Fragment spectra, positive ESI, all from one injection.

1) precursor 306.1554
m/z 84.0811 I 78 <C5H10N+>
m/z 85.0286 I 716 <C4H5O2+>
m/z 86.0966 I 489 <C5H12N+>
m/z 87.0556 I 56
m/z 102.0551 I 39 <C4H8NO2+>
m/z 114.0916 I 58 <C6H12NO+>
m/z 118.0864 I 203 <C5H12NO2+>
m/z 120.0656 I 56 <C4H10NO3+>
m/z 127.0393 I 62 <C6H7O3+>
m/z 129.1024 I 482
m/z 130.0504 I 61 <C5H8NO3+>
m/z 132.1021 I 330 <C6H14NO2+>
m/z 144.1024 I 49 <C7H14NO2+>
m/z 145.0499 I 327 <C6H9O4+>
m/z 157.0612 I 75
m/z 157.0977 I 59
m/z 159.1131 I 610
m/z 170.0928 I 192
m/z 173.1284 I 90
m/z 175.0716 I 56
m/z 175.1079 I 392
m/z 187.1077 I 176
m/z 201.1241 I 69
m/z 229.0715 I 120 <C10H13O6+ (loss of C3H11NO)>
m/z 253.0715 I 44
m/z 271.0822 I 82
m/z 289.1197 I 43
m/z 306.1556 I 1000 <C13H24NO7+ (precursor)>
Annotation: Best ion formula, uncertain: C13H24NO7+. A better scan would help confirm this. Retention time: 0.6 min.

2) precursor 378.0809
m/z 84.0447 I 41 <C4H6NO+>
m/z 84.0811 I 22
m/z 86.0967 I 122 <C5H12N+>
m/z 97.0287 I 77 <C5H5O2+>
m/z 116.0708 I 21
m/z 132.1020 I 142 <C6H14NO2+>
m/z 152.0569 I 1000 <C5H6N5O+>
m/z 182.0453 I 30
Annotation: [M+H]+ of C11H16N5O8P; a weak lead is COCC1OC(n2cnc3c(=O)[nH]c(N)nc32)C(O)C1OP(=O)(O)O or something close to it. Retention time: 0.6 min.

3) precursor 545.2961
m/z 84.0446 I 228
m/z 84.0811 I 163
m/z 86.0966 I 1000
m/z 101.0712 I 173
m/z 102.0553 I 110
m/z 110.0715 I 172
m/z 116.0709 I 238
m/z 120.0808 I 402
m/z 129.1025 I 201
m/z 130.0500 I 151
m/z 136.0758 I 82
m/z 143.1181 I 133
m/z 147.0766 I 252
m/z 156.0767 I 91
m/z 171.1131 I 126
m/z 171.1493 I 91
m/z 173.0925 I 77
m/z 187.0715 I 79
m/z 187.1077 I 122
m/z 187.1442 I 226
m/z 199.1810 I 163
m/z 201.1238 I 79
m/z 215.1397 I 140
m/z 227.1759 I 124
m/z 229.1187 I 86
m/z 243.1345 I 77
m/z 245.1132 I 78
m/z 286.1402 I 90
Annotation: Fragments with one fitting formula: 173.0925 C7H13N2O3+, 171.1493 C9H19N2O+, 171.1131 C8H15N2O2+, 156.0767 C6H10N3O2+, 147.0766 C5H11N2O3+, 143.1181 C7H15N2O+, 136.0758 C8H10NO+, 130.0500 C5H8NO3+, 129.1025 C6H13N2O+, 120.0808 C8H10N+, 116.0709 C5H10NO2+, 110.0715 C5H8N3+, 102.0553 C4H8NO2+, 101.0712 C4H9N2O+, 86.0966 C5H12N+, 84.0811 C5H10N+, 84.0446 C4H6NO+. Possible markers: 120.0808 (phenylalanine immonium), 110.0715 (histidine immonium), 86.0966 (leucine or isoleucine immonium). Retention time: 2.0 min.

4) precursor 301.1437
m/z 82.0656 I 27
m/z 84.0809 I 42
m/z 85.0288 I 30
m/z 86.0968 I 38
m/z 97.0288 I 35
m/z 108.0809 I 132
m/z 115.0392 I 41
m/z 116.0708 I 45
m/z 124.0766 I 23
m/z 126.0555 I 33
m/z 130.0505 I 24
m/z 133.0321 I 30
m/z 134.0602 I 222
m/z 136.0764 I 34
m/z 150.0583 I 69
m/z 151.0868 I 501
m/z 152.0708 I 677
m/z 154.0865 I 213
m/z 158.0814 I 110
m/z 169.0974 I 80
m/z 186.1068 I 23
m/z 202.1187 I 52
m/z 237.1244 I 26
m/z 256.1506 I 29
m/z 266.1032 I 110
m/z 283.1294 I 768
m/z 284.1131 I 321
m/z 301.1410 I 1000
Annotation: Fragments with one fitting formula: 169.0974 C8H13N2O2+, 154.0865 C8H12NO2+, 152.0708 C8H10NO2+, 151.0868 C8H11N2O+, 116.0708 C5H10NO2+, 115.0392 C5H7O3+, 108.0809 C7H10N+, 84.0809 C5H10N+. Retention time: 0.7 min.

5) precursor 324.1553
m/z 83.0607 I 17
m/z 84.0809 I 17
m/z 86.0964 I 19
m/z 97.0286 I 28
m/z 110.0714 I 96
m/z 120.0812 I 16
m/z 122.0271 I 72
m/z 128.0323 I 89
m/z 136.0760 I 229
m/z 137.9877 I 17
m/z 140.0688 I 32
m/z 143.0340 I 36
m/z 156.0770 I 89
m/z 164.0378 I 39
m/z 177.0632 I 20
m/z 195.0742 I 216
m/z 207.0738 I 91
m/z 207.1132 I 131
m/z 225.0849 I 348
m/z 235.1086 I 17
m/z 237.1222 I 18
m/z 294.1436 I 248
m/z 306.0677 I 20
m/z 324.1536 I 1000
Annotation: Losses from the precursor: CH2O to 294.1436. Fragments with one fitting formula: 156.0770 C6H10N3O2+, 136.0760 C8H10NO+, 110.0714 C5H8N3+, 97.0286 C5H5O2+, 86.0964 C5H12N+. Possible markers: 136.0760 (tyrosine immonium), 110.0714 (histidine immonium). Retention time: 0.9 min.

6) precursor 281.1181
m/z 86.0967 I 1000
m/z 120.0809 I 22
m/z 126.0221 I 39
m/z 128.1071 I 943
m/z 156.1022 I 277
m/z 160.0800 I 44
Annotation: Fragments with one fitting formula: 156.1022 C8H14NO2+, 128.1071 C7H14NO+, 86.0967 C5H12N+. Possible markers: 86.0967 (leucine or isoleucine immonium). Ranked ion formulas (unconfirmed): C10H21N2O5S+ (score 0.09, explains 100%). Retention time: 1.9 min.

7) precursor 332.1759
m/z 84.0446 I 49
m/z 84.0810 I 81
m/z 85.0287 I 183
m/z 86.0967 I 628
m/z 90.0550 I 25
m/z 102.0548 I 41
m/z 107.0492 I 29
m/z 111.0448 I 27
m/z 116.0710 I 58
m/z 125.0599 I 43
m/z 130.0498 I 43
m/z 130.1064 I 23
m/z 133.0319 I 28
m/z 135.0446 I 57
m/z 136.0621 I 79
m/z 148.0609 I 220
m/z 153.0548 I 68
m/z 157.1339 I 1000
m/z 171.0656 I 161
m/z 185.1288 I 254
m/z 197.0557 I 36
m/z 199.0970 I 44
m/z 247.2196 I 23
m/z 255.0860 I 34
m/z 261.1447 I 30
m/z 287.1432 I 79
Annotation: Fragments with one fitting formula: 157.1339 C8H17N2O+, 116.0710 C5H10NO2+, 86.0967 C5H12N+, 85.0287 C4H5O2+, 84.0810 C5H10N+. Possible markers: 86.0967 (leucine or isoleucine immonium). Retention time: 0.9 min.

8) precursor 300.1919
m/z 84.0810 I 113 <C5H10N+>
m/z 99.0441 I 27
m/z 112.0758 I 25
m/z 116.0708 I 333 <C5H10NO2+>
m/z 129.1024 I 1000 <C6H13N2O+>
m/z 138.0551 I 68 <C7H8NO2+>
m/z 150.0553 I 52 <C8H8NO2+>
m/z 167.1181 I 157 <C9H15N2O+>
m/z 185.1286 I 452 <C9H17N2O2+>
m/z 200.0897 I 27
m/z 264.0866 I 74
m/z 282.0986 I 27
m/z 300.1941 I 65 <C14H26N3O4+ (precursor)>
Annotation: Best ion formula, uncertain: C14H26N3O4+. Retention time: 0.9 min.

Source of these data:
Organism or sample type: Mus musculus
Instrument: Q Exactive
Material: feces
Project: IHCair BSH mouse fecal QE
Tags: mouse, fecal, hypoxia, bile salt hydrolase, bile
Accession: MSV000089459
